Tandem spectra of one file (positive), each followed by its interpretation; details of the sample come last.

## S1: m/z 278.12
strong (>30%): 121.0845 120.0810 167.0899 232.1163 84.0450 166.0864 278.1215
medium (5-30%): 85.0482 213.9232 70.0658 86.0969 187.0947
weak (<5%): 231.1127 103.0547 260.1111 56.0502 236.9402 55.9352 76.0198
No confident formula. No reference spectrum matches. It comes off at 2.0 min.

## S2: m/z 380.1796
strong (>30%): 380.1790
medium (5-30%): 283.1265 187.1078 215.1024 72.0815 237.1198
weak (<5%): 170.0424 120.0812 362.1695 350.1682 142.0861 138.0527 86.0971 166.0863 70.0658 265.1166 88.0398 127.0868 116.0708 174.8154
No confident formula. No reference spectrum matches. It comes off at 2.1 min.

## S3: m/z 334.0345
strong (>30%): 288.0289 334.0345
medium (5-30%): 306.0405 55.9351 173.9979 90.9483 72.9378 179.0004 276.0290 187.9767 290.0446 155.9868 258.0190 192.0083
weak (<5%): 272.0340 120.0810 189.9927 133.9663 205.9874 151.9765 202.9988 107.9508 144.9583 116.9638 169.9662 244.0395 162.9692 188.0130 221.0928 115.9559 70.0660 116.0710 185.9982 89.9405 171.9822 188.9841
Probably not a sample metabolite as such: iron adduct ion, FeC11H18O8+. It comes off at 2.1 min.

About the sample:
Species: Cladosporium
Acquired on: Q Exactive Plus
Preparation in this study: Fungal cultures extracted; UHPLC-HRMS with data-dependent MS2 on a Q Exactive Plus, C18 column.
Method: UHPLC-HRMS ddMS2 C18 Q Exactive Plus
Dataset: environmental fungi dataset 01
Accession: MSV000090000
